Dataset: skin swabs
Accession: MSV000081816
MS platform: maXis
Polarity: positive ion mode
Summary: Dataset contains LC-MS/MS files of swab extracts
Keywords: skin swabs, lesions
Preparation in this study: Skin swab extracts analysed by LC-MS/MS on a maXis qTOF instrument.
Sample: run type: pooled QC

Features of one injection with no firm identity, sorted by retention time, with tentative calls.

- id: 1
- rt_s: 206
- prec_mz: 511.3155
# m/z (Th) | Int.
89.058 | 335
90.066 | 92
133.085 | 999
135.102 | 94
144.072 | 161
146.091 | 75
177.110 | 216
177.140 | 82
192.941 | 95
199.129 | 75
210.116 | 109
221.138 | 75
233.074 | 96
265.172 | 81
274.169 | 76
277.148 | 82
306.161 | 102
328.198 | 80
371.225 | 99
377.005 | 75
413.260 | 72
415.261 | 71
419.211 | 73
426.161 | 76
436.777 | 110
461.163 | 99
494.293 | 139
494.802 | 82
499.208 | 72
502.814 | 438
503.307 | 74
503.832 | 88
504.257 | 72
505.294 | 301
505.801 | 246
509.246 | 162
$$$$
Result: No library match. No formula scored well. Precursor loses NH3 to 494.293. Low-mass fragments fit 146.091 C5H12N3O2+, 89.058 C4H9O2+. Often a marker: 89.058 (polyethylene glycol unit); isomers are possible.

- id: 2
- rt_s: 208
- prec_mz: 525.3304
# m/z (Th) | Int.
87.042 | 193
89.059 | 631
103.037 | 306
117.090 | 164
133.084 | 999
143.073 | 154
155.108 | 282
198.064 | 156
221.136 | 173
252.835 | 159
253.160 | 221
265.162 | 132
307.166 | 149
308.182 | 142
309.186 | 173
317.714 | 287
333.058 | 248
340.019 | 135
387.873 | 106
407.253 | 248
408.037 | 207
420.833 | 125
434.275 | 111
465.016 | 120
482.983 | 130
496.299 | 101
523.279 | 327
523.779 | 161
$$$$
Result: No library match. No formula scored well. Low-mass fragments fit 103.037 C4H7O3+, 89.059 C4H9O2+, 87.042 C4H7O2+. Often a marker: 89.059 (polyethylene glycol unit); isomers are possible.

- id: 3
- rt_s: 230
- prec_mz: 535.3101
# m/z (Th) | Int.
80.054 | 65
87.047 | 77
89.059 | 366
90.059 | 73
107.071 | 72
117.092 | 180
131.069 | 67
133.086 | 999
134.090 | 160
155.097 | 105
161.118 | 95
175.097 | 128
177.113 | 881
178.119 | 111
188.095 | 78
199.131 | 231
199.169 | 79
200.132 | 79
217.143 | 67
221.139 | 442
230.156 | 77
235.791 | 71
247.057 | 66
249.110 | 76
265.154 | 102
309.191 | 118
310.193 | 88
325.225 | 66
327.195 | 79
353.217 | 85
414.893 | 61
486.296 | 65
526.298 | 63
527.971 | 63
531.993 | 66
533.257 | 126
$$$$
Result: Tentative composition C26H47O11+.
Peak assignments: 89.059 C4H9O2+; 107.071 C4H11O3+; 117.092 C6H13O2+; 131.069 C6H11O3+; 133.086 C6H13O3+; 161.118 C8H17O3+; 175.097 C8H15O4+; 177.113 C8H17O4+; 199.131 C11H19O3+; 199.169 C12H23O2+; 217.143 C11H21O4+; 221.139 C10H21O5+; 247.057 C13H11O5+; 249.110 C14H17O4+; 309.191 C14H29O7+; 325.225 C15H33O7+; 353.217 C16H33O8+

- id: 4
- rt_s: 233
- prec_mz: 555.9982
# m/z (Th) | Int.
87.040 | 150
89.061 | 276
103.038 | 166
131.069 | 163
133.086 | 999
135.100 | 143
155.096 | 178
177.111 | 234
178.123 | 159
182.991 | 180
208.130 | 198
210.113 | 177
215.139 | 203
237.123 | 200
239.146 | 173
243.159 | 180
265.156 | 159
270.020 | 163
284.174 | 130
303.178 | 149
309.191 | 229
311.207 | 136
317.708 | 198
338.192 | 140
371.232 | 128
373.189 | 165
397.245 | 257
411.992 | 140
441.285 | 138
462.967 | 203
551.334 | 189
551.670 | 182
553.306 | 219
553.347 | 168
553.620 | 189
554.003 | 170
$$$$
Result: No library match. No formula scored well. Low-mass fragments fit 135.100 C6H15O3+, 103.038 C4H7O3+, 89.061 C4H9O2+. Often a marker: 89.061 (polyethylene glycol unit); isomers are possible.

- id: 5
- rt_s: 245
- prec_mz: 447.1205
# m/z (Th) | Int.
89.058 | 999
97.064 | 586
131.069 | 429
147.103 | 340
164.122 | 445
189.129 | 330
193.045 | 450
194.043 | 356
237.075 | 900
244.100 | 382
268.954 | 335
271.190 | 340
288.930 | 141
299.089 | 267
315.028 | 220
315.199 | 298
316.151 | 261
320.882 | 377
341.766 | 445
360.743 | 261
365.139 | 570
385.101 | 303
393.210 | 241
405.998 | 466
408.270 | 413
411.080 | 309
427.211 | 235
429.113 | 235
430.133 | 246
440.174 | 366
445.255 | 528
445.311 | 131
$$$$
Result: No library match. No formula scored well. Precursor loses H2O to 429.113. Low-mass fragments fit 89.058 C4H9O2+. Often a marker: 89.058 (polyethylene glycol unit); isomers are possible.

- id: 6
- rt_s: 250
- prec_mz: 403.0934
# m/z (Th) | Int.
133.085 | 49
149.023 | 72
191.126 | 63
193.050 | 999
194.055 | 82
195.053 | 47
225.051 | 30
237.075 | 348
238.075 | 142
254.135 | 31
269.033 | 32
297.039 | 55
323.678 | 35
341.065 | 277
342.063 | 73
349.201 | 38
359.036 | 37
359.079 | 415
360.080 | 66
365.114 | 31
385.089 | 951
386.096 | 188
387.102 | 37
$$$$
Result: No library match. Tentative formulas, best first: C19H19N2O6S+ 0.08.

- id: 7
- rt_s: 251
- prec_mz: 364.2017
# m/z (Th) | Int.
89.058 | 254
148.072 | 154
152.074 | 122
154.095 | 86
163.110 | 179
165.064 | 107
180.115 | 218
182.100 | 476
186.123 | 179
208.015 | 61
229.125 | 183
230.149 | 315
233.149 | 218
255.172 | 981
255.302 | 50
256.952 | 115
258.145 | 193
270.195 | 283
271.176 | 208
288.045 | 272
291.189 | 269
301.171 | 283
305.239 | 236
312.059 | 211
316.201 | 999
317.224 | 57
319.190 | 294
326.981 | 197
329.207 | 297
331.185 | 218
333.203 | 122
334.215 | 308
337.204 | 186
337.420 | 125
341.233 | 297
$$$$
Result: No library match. No formula scored well. Precursor loses CH4S to 316.201. Low-mass fragments fit 89.058 C4H9O2+. Often a marker: 89.058 (polyethylene glycol unit); isomers are possible.

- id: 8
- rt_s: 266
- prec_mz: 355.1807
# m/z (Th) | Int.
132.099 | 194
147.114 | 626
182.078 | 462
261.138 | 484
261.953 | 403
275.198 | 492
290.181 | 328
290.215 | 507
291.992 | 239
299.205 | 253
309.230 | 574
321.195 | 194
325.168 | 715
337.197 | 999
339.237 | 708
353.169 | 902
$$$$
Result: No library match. No formula scored well. Precursor loses CH2O to 325.168, H2S to 321.195.

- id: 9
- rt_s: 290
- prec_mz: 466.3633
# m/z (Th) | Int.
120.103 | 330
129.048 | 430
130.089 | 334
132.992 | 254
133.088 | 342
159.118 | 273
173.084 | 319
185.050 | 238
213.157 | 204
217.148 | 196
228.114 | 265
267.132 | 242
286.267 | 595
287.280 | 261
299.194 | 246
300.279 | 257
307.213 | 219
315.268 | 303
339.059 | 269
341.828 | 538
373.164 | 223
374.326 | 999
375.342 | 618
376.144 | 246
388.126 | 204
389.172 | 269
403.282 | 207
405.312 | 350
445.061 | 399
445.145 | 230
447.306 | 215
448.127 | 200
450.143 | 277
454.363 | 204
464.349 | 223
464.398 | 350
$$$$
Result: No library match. Tentative formulas, best first: C26H48N3O4+ 0.10. Low-mass fragments fit 120.103 C5H14NO2+.

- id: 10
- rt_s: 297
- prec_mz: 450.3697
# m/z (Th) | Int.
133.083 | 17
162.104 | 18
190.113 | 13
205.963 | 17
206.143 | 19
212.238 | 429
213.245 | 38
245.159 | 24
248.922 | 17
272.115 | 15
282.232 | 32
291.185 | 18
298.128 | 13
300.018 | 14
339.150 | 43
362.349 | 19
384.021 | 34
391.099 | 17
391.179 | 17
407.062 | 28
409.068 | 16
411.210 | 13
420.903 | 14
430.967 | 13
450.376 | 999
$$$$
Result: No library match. Tentative formulas, best first: C26H48N3O3+ 0.08.

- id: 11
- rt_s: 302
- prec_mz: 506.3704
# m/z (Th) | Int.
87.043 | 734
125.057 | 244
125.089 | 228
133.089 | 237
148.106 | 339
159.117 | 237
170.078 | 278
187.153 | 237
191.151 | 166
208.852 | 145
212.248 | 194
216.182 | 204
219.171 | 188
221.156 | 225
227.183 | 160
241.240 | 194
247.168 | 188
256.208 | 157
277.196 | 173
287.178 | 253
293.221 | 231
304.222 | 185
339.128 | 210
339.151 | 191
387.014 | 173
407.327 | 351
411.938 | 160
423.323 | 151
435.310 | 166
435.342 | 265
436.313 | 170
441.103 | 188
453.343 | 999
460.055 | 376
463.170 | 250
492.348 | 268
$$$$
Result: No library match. No formula scored well. Low-mass fragments fit 87.043 C4H7O2+.

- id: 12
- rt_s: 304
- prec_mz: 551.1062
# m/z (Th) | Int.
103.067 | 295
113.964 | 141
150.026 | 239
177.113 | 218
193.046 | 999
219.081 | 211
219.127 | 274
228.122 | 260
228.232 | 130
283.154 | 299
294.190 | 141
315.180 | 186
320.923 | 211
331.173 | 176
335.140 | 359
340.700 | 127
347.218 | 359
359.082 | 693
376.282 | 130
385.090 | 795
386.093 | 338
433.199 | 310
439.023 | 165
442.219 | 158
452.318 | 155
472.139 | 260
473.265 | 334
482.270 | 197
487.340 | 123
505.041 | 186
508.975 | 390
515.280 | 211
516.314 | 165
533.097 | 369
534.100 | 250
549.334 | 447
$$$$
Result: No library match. No formula scored well. Precursor loses H2O to 533.097.

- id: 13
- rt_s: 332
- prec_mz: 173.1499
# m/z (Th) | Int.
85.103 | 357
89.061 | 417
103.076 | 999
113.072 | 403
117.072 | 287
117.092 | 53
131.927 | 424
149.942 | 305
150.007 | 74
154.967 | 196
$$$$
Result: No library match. No formula scored well.

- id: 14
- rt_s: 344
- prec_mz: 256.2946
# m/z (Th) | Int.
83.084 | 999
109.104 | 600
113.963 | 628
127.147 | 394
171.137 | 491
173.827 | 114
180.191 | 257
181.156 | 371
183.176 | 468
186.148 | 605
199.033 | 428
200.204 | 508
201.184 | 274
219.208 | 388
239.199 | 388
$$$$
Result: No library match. No formula scored well.

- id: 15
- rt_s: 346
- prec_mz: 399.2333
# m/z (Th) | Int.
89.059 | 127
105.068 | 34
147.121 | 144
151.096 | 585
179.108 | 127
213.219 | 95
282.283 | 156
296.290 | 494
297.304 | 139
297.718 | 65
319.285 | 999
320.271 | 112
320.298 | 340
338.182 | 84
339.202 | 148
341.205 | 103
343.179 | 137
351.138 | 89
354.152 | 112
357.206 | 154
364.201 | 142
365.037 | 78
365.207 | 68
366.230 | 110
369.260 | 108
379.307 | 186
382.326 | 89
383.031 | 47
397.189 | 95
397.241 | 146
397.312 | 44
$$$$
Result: Tentative composition C17H31N6O5+. This spectrum alone may not be enough to confirm it. Some main peaks are unassigned, so the spectrum may be mixed.

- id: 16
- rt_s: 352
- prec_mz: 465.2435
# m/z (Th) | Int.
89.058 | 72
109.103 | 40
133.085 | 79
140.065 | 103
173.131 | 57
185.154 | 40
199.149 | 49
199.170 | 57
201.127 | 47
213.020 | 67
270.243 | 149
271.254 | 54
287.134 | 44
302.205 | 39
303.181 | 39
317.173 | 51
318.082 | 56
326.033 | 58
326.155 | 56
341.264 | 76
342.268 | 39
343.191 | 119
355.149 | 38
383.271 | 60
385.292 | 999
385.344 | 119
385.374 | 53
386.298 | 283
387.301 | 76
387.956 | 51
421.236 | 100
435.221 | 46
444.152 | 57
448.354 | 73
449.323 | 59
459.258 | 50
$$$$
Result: Tentative composition C20H42NaO8S+. This scan alone may not settle the call.
Chance of each structure for C20H42O8S [M+Na]+: CCCCCCCCCCCCOCCOCCOCCOCCOS(=O)(=O)O 34%; something else 66%
Peak assignments: 89.058 C4H9O2+; 109.103 C8H13+; 133.085 C6H13O3+; 185.154 C11H21O2+; 199.170 C12H23O2+; 341.264 C18H38NaO4+; 385.292 C20H42NaO5+ (SO3 lost)
